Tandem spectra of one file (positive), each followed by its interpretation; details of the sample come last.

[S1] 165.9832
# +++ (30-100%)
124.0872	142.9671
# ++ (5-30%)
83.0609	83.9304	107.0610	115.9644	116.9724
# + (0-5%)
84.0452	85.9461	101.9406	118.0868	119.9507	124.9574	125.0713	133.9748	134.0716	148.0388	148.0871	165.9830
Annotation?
Likely inorganic or metal-containing ion. A better scan would help confirm this. Eluted at 14.0 min.

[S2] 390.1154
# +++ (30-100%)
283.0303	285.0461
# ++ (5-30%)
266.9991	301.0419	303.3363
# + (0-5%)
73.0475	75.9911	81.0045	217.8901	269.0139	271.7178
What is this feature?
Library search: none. Candidate ion formulas, none certain: C23H20NO3S+, score 0.27. Eluted at 14.2 min.

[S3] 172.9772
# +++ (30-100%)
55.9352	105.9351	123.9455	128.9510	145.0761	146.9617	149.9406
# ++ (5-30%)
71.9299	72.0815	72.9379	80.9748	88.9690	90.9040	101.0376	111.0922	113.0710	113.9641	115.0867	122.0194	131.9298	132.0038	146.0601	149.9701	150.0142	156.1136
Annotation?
Likely inorganic or metal-containing ion. Eluted at 14.0 min.

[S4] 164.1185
# +++ (30-100%)
123.0919 [C7H11N2+ (loss of C2H3N)]	164.1183 [precursor]
# ++ (5-30%)
54.0345 [C3H4N+ (loss of C6H10N2)]	55.0378	72.9377	82.0485	82.0658 [C5H8N+ (loss of C4H6N2)]	113.9644	131.9740
# + (0-5%)
55.0549 [C4H7+ (loss of C5H7N3)]	78.0900	81.0455 [C4H5N2+ (loss of C5H9N)]	82.0292	123.0556	132.0553	140.9726	150.0458
Identity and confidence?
The ion is C9H14N3+. A better scan would help confirm this. Eluted at 14.1 min.

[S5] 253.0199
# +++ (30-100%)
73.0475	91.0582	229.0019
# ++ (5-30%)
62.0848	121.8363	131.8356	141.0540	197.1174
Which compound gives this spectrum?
Reads as iron adduct ion (FeC7H17O4S+). A better scan would help confirm this. Eluted at 14.2 min.

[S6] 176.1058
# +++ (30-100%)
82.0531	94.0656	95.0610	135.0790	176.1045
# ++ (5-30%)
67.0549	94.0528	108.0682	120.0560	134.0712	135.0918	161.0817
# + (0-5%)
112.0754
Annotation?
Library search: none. No confident formula. Fragments with one fitting formula: 135.0918 C8H11N2+, 134.0712 C7H8N3+, 120.0560 C6H6N3+, 94.0656 C6H8N+. Eluted at 14.3 min.

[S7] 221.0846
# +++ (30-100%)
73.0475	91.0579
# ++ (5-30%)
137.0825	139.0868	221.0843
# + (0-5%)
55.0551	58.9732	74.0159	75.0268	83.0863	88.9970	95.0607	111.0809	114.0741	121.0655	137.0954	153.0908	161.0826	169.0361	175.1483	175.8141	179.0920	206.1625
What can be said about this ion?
Likely metal adduct ion. Eluted at 14.3 min.

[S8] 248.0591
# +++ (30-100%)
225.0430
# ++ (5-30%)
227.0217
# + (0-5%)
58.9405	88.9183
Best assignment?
Likely siloxane background ion. A better scan would help confirm this. Eluted at 14.1 min.

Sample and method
Mass spectrometer: Q Exactive HF
Preparation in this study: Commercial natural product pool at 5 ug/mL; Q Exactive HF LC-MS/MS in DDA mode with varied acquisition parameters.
Material: commercial natural products pool
Dose: 5 ug/mL
Method: DDA, Top 15
Title: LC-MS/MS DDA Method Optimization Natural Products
